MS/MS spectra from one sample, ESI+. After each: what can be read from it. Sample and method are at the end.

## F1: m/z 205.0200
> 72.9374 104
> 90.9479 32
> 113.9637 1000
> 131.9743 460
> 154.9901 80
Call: Reads as inorganic or metal-containing ion. Eluted at 8.8 min.

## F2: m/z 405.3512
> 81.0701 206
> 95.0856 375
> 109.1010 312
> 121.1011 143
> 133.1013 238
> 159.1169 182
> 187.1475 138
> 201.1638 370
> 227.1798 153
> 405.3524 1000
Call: Ion formula probably C30H45+. Eluted at 7.0 min.
Peak assignments: 81.0701 = C6H9+; 95.0856 = C7H11+; 109.1010 = C8H13+; 121.1011 = C9H13+; 133.1013 = C10H13+; 159.1169 = C12H15+; 187.1475 = C14H19+; 201.1638 = C15H21+; 227.1798 = C17H23+; 405.3524 = C30H45+ (precursor)

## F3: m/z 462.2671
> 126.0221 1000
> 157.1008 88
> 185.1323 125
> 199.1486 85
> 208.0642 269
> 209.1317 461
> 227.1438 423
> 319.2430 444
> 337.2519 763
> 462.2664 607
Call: Ion formula probably C26H40NO4S+. Eluted at 7.5 min.
Peak assignments: 126.0221 = C2H8NO3S+; 157.1008 = C12H13+; 185.1323 = C14H17+; 199.1486 = C15H19+; 208.0642 = C7H14NO4S+; 209.1317 = C16H17+; 227.1438 = C16H19O+; 319.2430 = C24H31+; 337.2519 = C24H33O+; 462.2664 = C26H40NO4S+ (precursor)

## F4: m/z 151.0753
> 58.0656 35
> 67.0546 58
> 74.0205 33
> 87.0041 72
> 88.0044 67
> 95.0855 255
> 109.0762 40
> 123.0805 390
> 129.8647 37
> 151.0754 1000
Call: Composition C9H11O2+; not identified further. A better scan would help confirm this. Eluted at 8.5 min.
Peak assignments: 67.0546 = C5H7+ (C4H4O2 lost); 95.0855 = C7H11+ (C2O2 lost); 123.0805 = C8H11O+ (CO lost); 151.0754 = C9H11O2+ (precursor)

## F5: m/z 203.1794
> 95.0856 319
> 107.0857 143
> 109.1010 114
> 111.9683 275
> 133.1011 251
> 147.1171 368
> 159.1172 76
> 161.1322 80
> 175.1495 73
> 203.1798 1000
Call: Ion C15H23+, likely [M+H-H2O]+ of C15H24O; structure open. A better scan would help confirm this. Eluted at 7.0 min.
Peak assignments: 95.0856 = C7H11+; 107.0857 = C8H11+ (C7H12 lost); 109.1010 = C8H13+ (C7H10 lost); 133.1011 = C10H13+ (C5H10 lost); 147.1171 = C11H15+ (C4H8 lost); 159.1172 = C12H15+ (C3H8 lost); 161.1322 = C12H17+ (C3H6 lost); 203.1798 = C15H23+ (precursor)

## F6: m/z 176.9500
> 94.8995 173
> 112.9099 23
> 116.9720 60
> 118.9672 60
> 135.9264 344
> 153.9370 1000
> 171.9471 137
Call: Reads as inorganic or metal-containing ion. Eluted at 11.9 min.

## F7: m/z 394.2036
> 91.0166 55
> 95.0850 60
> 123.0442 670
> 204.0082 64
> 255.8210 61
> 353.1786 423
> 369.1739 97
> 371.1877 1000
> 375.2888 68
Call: By mass alone: 123.0442 C7H7O2+, 95.0850 C7H11+. Eluted at 7.2 min.

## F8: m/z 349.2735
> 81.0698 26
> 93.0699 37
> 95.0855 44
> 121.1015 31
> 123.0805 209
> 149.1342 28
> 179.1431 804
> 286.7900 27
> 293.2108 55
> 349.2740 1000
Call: [M+H]+ of C22H36O3; a weak lead is 12,15-Epoxy-13,14-dimethyleicosa-10,12,14-trienoic acid, CCCCCc1oc(C=CCCCCCCCCC(=O)O)c(C)c1C or something close to it. Eluted at 7.0 min.
Peak assignments: 93.0699 = C7H9+; 95.0855 = C7H11+; 123.0805 = C8H11O+; 179.1431 = C12H19O+; 293.2108 = C18H29O3+ (C4H8 lost); 349.2740 = C22H37O3+ (precursor)
Chance of each structure for C22H36O3 [M+H]+: 12,15-Epoxy-13,14-dimethyleicosa-10,12,14-trienoic acid, CCCCCc1oc(C=CCCCCCCCCC(=O)O)c(C)c1C: 0.27; something else: 0.73

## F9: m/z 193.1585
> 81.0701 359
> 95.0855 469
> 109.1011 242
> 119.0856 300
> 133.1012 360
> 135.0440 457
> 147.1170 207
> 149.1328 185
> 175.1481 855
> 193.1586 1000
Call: Ion C13H21O+, likely [M+H]+ of C13H20O; structure open. Eluted at 7.2 min.
Peak assignments: 81.0701 = C6H9+; 95.0855 = C7H11+ (C6H10O lost); 109.1011 = C8H13+ (C5H8O lost); 119.0856 = C9H11+ (C4H10O lost); 133.1012 = C10H13+ (C3H8O lost); 147.1170 = C11H15+ (C2H6O lost); 149.1328 = C11H17+ (C2H4O lost); 175.1481 = C13H19+ (H2O lost); 193.1586 = C13H21O+ (precursor)

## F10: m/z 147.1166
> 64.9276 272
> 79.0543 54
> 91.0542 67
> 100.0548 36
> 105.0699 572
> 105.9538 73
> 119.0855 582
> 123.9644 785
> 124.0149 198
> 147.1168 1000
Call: Ion formula probably C11H15+. Eluted at 6.9 min.

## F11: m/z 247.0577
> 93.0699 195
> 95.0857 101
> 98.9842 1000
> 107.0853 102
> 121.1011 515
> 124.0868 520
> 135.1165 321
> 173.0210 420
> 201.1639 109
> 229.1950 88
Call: Ion C6H16O8P+, likely [M+H]+ of C6H15O8P; structure open. Eluted at 6.3 min.

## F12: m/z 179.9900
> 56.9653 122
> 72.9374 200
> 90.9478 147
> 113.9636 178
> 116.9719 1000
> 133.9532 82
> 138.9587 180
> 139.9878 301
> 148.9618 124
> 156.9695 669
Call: Reads as inorganic or metal-containing ion. Eluted at 12.0 min.

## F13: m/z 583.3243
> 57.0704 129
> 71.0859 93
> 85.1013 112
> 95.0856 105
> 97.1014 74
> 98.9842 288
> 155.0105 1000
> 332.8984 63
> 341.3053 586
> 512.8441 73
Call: Probably LPI 18:0, C27H53O12P, as [M+H-H2O]+. Eluted at 6.7 min.
Peak assignments: 57.0704 = C4H9+; 71.0859 = C5H11+; 85.1013 = C6H13+; 95.0856 = C7H11+; 97.1014 = C7H13+; 98.9842 = H4O4P+; 155.0105 = C3H8O5P+; 341.3053 = C21H41O3+

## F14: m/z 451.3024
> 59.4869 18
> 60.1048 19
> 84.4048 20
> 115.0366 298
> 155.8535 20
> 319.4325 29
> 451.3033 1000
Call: Composition C24H44NaO6+; not identified further. A better scan would help confirm this. Eluted at 6.2 min.
Peak assignments: 115.0366 = C3H8NaO3+; 451.3033 = C24H44NaO6+ (precursor)
Chance of each structure for C24H44O6 [M+Na]+: Triheptanoin, CCCCCCC(=O)OCC(COC(=O)CCCCCC)OC(=O)CCCCCC: 0.27; Sorbitan monooleate, CCCCCCCCC=CCCCCCCCC(=O)OCC(O)C1OCC(O)C1O: 0.11; Stearolac, CCCCCCCCCCCCCCCCCC(=O)OC(C)C(=O)OC(C)C(=O)O: 0.04; something else: 0.58

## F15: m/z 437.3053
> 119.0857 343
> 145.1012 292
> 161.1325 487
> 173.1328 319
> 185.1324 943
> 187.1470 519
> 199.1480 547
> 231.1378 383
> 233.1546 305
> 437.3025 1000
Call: By mass alone: 173.1328 C13H17+, 161.1325 C12H17+, 145.1012 C11H13+, 119.0857 C9H11+. Eluted at 6.5 min.

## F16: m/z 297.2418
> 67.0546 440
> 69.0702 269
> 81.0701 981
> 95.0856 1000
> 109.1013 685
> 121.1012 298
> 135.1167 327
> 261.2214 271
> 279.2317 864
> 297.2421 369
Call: Tentatively the lipid FA 18:1;O2 (C18H34O4, [M+H-H2O]+). Eluted at 6.2 min.
Peak assignments: 67.0546 = C5H7+; 69.0702 = C5H9+; 81.0701 = C6H9+; 95.0856 = C7H11+; 109.1013 = C8H13+; 121.1012 = C9H13+; 135.1167 = C10H15+; 261.2214 = C18H29O+ (2 H2O lost); 279.2317 = C18H31O2+ (H2O lost); 297.2421 = C18H33O3+ (precursor)

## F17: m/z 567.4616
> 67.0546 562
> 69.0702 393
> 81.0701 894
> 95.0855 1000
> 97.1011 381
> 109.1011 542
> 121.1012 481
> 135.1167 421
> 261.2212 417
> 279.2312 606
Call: Ion formula probably C34H63O6+. Eluted at 7.2 min.
Peak assignments: 67.0546 = C5H7+; 69.0702 = C5H9+; 81.0701 = C6H9+; 95.0855 = C7H11+; 97.1011 = C7H13+; 109.1011 = C8H13+; 121.1012 = C9H13+; 135.1167 = C10H15+; 261.2212 = C18H29O+; 279.2312 = C18H31O2+

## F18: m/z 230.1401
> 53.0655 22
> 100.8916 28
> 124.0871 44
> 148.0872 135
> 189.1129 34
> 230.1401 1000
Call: Ion formula probably C12H16N5+. Eluted at 8.7 min.
Peak assignments: 124.0871 = C6H10N3+; 148.0872 = C8H10N3+ (C4H6N2 lost); 189.1129 = C10H13N4+ (C2H3N lost); 230.1401 = C12H16N5+ (precursor)

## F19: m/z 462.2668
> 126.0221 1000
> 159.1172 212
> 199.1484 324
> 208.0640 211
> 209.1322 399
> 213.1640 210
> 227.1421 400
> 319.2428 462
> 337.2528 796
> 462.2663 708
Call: Ion formula probably C26H40NO4S+. Eluted at 7.0 min.
Peak assignments: 126.0221 = C2H8NO3S+; 159.1172 = C12H15+; 199.1484 = C15H19+; 208.0640 = C7H14NO4S+; 209.1322 = C16H17+; 213.1640 = C16H21+; 319.2428 = C24H31+; 337.2528 = C24H33O+; 462.2663 = C26H40NO4S+ (precursor)

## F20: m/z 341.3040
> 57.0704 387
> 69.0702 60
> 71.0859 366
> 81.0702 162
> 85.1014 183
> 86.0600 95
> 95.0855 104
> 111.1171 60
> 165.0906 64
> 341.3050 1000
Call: Probably MG 18:0, C21H42O4, as [M+H-H2O]+. Eluted at 7.1 min.
Peak assignments: 57.0704 = C4H9+; 69.0702 = C5H9+; 71.0859 = C5H11+; 81.0702 = C6H9+; 85.1014 = C6H13+; 95.0855 = C7H11+; 111.1171 = C8H15+; 341.3050 = C21H41O3+ (precursor)

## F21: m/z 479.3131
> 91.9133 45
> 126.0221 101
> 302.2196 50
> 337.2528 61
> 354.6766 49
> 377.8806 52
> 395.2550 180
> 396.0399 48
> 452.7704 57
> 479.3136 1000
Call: Ion formula probably C24H48O7P+. This ion alone may not settle the call. Eluted at 7.4 min.

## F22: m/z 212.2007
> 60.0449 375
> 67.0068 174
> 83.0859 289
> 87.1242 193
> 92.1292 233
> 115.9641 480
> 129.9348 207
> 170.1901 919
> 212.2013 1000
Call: Ion C13H26NO+, likely [M+H]+ of C13H25NO; structure open. Eluted at 11.8 min.
Peak assignments: 60.0449 = C2H6NO+; 83.0859 = C6H11+; 170.1901 = C11H24N+ (C2H2O lost); 212.2013 = C13H26NO+ (precursor)

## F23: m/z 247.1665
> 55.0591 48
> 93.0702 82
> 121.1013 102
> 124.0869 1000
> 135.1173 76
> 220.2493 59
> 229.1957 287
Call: Composition C12H19N6+; not identified further. A better scan would help confirm this. Eluted at 7.1 min.
Peak assignments: 93.0702 = C7H9+; 124.0869 = C6H10N3+

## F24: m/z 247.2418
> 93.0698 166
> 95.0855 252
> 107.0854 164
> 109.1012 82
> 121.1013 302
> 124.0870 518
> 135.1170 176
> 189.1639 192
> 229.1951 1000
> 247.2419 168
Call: Composition C18H31+; not identified further. Eluted at 7.0 min.

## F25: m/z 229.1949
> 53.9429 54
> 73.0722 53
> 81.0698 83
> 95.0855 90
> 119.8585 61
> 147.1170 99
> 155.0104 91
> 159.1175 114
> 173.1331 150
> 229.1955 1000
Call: Ion formula probably C17H25+. Eluted at 6.4 min.
Peak assignments: 81.0698 = C6H9+; 95.0855 = C7H11+; 147.1170 = C11H15+ (C6H10 lost); 159.1175 = C12H15+ (C5H10 lost); 173.1331 = C13H17+ (C4H8 lost); 229.1955 = C17H25+ (precursor)

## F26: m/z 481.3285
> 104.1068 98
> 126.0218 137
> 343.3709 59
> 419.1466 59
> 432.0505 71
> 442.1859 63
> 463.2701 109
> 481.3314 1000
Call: Composition C29H46NaO4+; not identified further. This ion alone may not settle the call. Eluted at 6.0 min.

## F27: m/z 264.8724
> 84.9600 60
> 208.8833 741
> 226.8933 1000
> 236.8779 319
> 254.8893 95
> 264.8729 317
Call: Reads as inorganic or metal-containing ion. Eluted at 12.0 min.

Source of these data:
Species: Mus musculus
Mass spectrometer: Q Exactive
Preparation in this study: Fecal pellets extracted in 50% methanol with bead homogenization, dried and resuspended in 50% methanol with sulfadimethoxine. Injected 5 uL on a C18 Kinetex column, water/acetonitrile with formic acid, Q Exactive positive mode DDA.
Sample metadata: material: feces; method: C18 reverse phase, positive mode, Q Exactive; setting: normal light:dark cycle; latitude and longitude as deposited: 40.10 N, 107.25 W; time: day -1; treatment: heat-killed Mycobacterium vaccae immunization (vs vehicle); strain: C57BL/6N; social defeat: SHC
Data set: ONR Primary - Stool
Keywords: GNPS, stool, sleep, metabolomics
